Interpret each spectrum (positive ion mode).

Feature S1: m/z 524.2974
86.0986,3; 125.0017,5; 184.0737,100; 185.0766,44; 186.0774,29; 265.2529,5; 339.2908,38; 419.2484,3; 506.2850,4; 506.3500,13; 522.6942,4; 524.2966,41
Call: Tentatively the lipid PC 16:1;O (C24H46NO9P, [M+H]+). Retention time: 1.6 min.
Peak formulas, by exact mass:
- 184.0737: C5H15NO4P+
- 265.2529: C18H33O+
- 339.2908: C21H39O3+
- 524.2966: precursor

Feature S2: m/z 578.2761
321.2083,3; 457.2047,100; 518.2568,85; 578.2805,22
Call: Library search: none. Candidate ion formulas, none certain: C33H40NO8+ 0.22. Precursor loses C2H4O2 to 518.2568. Retention time: 1.7 min.

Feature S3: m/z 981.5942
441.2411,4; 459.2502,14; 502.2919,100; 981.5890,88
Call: Best ion formula, uncertain: C46H92N2NaO14P2+. Class: Glycerophospholipids. Retention time: 1.8 min.

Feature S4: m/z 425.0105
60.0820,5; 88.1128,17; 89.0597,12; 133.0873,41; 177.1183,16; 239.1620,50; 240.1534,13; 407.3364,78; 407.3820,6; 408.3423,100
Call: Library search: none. No formula scored well. By mass alone: 89.0597 C4H9O2+, 88.1128 C5H14N+. Retention time: 1.8 min.

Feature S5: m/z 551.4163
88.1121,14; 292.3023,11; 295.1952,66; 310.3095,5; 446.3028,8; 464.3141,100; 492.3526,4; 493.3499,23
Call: Best ion formula, uncertain: C28H60N2O6P+. Retention time: 2.1 min.
Peak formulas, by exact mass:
- 88.1121: C5H14N+
- 292.3023: C20H38N+
- 310.3095: C20H40NO+
- 464.3141: C23H47NO6P+ loss of C5H13N

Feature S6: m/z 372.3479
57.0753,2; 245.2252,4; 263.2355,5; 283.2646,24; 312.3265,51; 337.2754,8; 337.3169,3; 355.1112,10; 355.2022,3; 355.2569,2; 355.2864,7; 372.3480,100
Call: Best ion formula, uncertain: C22H46NO3+. A better scan would help confirm this. Retention time: 2.2 min.
Peak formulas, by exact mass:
- 283.2646: C18H35O2+ loss of C4H11NO
- 312.3265: C20H42NO+ loss of C2H4O2
- 372.3480: precursor

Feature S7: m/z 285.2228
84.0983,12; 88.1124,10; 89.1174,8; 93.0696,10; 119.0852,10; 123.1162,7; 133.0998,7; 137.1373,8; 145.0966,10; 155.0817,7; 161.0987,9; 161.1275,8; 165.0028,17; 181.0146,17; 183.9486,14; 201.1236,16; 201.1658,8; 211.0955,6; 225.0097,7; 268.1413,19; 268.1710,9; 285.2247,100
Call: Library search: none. No formula scored well. By mass alone: 119.0852 C9H11+, 93.0696 C7H9+. Retention time: 2.6 min.

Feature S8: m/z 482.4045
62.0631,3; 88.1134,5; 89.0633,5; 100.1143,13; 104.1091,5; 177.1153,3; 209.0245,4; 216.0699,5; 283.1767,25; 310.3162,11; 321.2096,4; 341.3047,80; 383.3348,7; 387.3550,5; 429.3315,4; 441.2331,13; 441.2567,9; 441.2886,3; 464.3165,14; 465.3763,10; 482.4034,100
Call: Best ion formula, uncertain: C25H56NO7+. The call may need more than this one scan. Retention time: 2.7 min.

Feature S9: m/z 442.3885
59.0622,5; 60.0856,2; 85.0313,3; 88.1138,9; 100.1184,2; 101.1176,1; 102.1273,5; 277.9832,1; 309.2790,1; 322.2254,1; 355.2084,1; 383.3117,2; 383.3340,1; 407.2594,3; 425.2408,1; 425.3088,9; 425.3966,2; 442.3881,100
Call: Best ion formula, uncertain: C26H52NO4+. Retention time: 2.7 min.

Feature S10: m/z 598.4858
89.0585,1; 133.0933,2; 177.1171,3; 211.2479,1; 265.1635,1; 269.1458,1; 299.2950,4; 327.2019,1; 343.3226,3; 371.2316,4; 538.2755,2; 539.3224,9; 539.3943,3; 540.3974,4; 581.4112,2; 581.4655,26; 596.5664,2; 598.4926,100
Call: C31H68NO9+; most likely C31H64O9 as [M+NH4]+. No structure assigned. A better scan would help confirm this. Retention time: 2.9 min.
Peak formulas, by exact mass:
- 265.1635: C12H25O6+
- 299.2950: C19H39O2+
- 327.2019: C14H31O8+
- 581.4655: C31H65O9+ loss of NH3
- 598.4926: precursor
Structure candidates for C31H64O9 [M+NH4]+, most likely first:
- CCCCCCCCCCCCCCCOCCOCCOCCOCCOCCOCCOCCOCCO, p=0.40
- CC(C)CCCC(C)CCCC(C)CCOCCOCCOCCOCCOCCOCCOCCOCCO, p=0.04
- none of these, p=0.56

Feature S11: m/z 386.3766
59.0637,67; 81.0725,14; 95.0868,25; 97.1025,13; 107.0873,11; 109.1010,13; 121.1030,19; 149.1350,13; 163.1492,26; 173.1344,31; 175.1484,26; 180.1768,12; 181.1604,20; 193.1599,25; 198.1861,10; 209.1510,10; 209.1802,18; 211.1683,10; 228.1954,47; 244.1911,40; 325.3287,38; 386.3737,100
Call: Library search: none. No formula scored well. By mass alone: 163.1492 C12H19+, 109.1010 C8H13+, 97.1025 C7H13+, 95.0868 C7H11+. Retention time: 3.2 min.

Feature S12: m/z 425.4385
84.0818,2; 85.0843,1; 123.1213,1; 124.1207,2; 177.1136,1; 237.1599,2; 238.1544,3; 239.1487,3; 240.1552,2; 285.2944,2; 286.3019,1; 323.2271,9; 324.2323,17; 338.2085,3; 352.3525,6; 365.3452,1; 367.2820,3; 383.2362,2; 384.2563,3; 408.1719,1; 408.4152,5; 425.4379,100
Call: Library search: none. No formula scored well. Precursor loses NH3 to 408.4152. By mass alone: 84.0818 C5H10N+. Retention time: 3.2 min.

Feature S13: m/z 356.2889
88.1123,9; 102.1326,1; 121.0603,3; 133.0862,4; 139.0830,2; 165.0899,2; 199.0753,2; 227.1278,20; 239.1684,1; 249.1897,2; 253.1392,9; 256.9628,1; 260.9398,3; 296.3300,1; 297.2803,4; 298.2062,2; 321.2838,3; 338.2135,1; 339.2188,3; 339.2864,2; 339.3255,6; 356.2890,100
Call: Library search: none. No formula scored well. By mass alone: 88.1123 C5H14N+. Retention time: 3.3 min.

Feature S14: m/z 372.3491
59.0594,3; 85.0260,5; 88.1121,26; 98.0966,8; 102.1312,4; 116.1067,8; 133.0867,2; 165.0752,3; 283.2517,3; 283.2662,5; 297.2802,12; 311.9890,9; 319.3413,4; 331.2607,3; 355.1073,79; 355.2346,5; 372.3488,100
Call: Best ion formula, uncertain: C22H46NO3+. Retention time: 3.4 min.

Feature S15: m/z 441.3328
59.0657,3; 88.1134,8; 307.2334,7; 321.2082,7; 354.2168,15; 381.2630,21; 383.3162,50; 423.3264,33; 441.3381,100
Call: Best ion formula, uncertain: C29H45O3+. A better scan would help confirm this. Retention time: 3.4 min.

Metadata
Sample origin: Mus musculus
Study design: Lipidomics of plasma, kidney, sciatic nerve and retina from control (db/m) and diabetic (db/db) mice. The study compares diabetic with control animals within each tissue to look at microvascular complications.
Health: control
Enos background: +/+
Genotype: db/m
Material: sciatic nerve
Data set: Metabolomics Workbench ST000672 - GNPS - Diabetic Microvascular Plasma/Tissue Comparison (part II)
